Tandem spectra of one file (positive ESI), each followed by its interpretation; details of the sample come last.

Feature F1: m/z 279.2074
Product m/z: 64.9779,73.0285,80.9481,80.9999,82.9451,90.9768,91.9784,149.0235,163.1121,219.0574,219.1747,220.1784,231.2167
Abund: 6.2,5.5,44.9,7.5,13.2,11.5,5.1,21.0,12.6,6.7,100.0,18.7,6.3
assignment: -,C3H5O2+,-,-,-,-,-,-,C11H15O+,-,C15H23O+ (loss of CH4N2O),-,-
ID: C16H27N2O2+; most likely C16H26N2O2 as [M+H]+. No structure assigned. This scan alone may not settle the call. tR 5.0 min.
Candidates for C16H26N2O2 [M+H]+, with the chance of each: (3,5-ditert-butyl-4-hydroxyphenyl)methylurea, CC(C)(C)c1cc(CNC(N)=O)cc(C(C)(C)C)c1O (30%); CN(Cc1cc(C(C)(C)C)c(O)c(C(C)(C)C)c1)N=O (in silico) (5%); none of these (65%)

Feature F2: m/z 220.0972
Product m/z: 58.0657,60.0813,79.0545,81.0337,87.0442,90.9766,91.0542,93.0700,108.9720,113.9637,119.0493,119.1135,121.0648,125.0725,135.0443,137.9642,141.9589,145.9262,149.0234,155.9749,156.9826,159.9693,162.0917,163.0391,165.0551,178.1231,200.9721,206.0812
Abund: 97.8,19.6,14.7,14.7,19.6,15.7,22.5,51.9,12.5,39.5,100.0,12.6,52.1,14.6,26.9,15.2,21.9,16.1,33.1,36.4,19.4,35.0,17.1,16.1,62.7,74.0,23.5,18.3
assignment: C3H8N+,-,C6H7+,C5H5O+,C4H7O2+,-,C7H7+,C7H9+,-,-,C8H7O+,-,C8H9O+ (loss of C4H5NO2),-,C8H7O2+ (loss of C4H7NO),-,-,-,C8H5O3+ (loss of C4H9N),-,-,-,C10H12NO+ (loss of C2H2O2),C9H7O3+ (loss of C3H7N),C9H9O3+ (loss of C3H5N),-,-,C11H12NO3+ (loss of CH2)
ID: Best ion formula, uncertain: C12H14NO3+. This spectrum alone may not be enough to confirm it. tR 5.4 min.

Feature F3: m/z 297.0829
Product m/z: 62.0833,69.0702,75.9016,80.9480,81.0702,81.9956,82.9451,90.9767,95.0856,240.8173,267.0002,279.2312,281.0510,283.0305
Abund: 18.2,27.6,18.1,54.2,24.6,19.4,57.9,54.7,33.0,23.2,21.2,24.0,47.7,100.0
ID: Fragments with one fitting formula: 95.0856 C7H11+, 81.0702 C6H9+, 69.0702 C5H9+. tR 5.6 min.

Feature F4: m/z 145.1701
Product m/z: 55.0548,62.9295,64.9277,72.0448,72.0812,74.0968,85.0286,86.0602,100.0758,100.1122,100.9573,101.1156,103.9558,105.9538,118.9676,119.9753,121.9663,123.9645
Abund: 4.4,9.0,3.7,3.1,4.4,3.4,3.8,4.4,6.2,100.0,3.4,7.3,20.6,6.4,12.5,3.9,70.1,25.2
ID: C8H21N2+; most likely C8H20N2 as [M+H]+. No structure assigned. Some main peaks are unassigned, so the spectrum may be mixed. tR 6.1 min.

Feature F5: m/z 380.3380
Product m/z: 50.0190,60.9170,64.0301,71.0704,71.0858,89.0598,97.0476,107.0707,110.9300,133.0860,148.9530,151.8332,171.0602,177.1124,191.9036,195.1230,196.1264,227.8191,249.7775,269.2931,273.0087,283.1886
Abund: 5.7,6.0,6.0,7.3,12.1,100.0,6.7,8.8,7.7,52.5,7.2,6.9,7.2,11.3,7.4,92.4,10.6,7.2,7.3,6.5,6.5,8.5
assignment: -,-,-,-,C5H11+,-,-,C4H11O3+,-,-,-,-,-,-,-,C8H19O5+,-,-,-,-,-,-
ID: [M+NH4]+ of C20H42O5; probably 3,6,9,12-Tetraoxatetracosan-1-ol, CCCCCCCCCCCCOCCOCCOCCOCCO or a near isomer. This scan alone may not settle the call. tR 6.1 min.
Candidates for C20H42O5 [M+NH4]+, with the chance of each: 3,6,9,12-Tetraoxatetracosan-1-ol, CCCCCCCCCCCCOCCOCCOCCOCCO (71%); 2-[2-[2-[2-(5-methylundecoxy)ethoxy]ethoxy]ethoxy]ethanol, CCCCCCC(C)CCCCOCCOCCOCCOCCO (4%); none of these (25%)

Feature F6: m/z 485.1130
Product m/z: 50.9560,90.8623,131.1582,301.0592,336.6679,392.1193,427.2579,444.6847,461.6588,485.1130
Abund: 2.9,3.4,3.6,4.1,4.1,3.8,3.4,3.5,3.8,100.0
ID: Ion formula C23H21F3N2NaO3S+; adduct and structure open. Another ion of the same compound would help confirm this. tR 6.2 min.

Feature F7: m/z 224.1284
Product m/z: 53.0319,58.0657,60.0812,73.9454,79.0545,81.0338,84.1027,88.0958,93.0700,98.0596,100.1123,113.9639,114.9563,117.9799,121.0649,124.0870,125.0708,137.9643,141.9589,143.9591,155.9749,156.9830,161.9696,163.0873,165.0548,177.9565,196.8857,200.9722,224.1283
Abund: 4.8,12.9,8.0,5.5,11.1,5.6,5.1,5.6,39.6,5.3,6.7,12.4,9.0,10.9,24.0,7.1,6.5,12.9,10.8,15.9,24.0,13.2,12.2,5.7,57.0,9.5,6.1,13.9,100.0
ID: Ion formula C12H18NO3+; adduct and structure open. tR 6.8 min.

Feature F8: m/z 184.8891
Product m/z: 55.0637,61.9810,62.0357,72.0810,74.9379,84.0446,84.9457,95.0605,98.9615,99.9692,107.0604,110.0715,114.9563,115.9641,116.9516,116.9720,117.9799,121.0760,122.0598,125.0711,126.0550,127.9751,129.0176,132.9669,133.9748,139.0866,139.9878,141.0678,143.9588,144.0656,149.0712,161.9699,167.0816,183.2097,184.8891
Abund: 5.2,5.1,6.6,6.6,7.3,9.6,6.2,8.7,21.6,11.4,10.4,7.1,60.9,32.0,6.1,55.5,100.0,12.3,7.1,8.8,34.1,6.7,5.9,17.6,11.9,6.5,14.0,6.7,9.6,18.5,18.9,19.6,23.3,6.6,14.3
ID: Likely inorganic or metal-containing ion. tR 6.9 min.

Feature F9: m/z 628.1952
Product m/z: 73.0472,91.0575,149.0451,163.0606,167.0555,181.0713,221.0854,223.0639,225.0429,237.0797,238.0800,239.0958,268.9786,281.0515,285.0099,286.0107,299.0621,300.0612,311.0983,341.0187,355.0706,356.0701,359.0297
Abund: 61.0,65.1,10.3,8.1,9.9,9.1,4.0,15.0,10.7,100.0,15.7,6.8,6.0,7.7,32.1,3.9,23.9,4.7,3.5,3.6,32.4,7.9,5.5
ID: Likely siloxane background ion. tR 7.5 min.

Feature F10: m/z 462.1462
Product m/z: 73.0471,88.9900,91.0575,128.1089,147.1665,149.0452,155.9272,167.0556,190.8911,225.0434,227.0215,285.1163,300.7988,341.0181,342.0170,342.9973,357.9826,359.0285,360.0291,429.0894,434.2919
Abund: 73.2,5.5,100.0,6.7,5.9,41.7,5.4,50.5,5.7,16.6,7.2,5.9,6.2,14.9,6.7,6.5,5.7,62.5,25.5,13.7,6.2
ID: Likely siloxane background ion. tR 7.7 min.

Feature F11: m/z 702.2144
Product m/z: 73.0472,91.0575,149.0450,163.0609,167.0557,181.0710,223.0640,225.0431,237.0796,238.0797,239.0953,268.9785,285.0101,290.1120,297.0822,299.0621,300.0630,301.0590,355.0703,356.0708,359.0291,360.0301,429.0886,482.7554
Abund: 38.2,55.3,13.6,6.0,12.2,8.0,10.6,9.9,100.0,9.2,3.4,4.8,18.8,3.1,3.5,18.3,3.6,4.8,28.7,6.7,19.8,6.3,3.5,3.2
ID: Likely siloxane background ion. tR 7.8 min.

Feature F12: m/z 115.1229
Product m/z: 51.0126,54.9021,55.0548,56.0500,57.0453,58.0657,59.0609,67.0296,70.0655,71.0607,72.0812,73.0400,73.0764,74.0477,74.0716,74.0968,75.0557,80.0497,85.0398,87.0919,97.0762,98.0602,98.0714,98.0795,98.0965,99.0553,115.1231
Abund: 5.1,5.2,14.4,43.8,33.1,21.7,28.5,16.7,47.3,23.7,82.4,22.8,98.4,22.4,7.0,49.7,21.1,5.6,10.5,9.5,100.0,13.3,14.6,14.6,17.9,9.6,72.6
assignment: -,-,C4H7+ (loss of C2H8N2),C3H6N+ (loss of C3H9N),C2H5N2+ (loss of C4H10),C3H8N+ (loss of C3H7N),C2H7N2+ (loss of C4H8),-,C4H8N+ (loss of C2H7N),C3H7N2+ (loss of C3H8),C4H10N+ (loss of C2H5N),-,C3H9N2+ (loss of C3H6),-,-,C4H12N+ (loss of C2H3N),-,-,-,C4H11N2+ (loss of C2H4),-,-,-,-,C6H12N+ (loss of NH3),-,C6H15N2+ (precursor)
ID: Ion formula C6H15N2+; adduct and structure open. Class: Organonitrogen compounds. tR 8.0 min.

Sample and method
Mass spectrometer: Q Exactive
Run type: blank
Method: solvent blank
